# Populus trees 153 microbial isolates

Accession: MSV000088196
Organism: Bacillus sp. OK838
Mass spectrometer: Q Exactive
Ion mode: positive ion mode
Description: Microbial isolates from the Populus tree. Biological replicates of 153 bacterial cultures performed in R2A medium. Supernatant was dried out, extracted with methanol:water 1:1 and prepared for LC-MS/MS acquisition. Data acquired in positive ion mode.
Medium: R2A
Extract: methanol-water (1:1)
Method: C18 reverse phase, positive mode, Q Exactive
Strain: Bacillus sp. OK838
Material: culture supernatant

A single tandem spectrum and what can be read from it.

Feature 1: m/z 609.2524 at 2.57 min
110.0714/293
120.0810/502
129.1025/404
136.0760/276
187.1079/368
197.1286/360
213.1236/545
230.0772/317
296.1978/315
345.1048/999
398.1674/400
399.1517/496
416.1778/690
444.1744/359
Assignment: C29H38N4NaO9+; most likely C29H38N4O9 as [M+Na]+. No structure assigned. This ion alone may not settle the call.
Peak assignments: m/z 444.1744 C20H27N3NaO7+ (loss of C9H11NO2); m/z 230.0772 C8H12N3O5+; m/z 213.1236 C10H17N2O3+; m/z 197.1286 C10H17N2O2+; m/z 187.1079 C8H15N2O3+; m/z 136.0760 C8H10NO+; m/z 110.0714 C5H8N3+
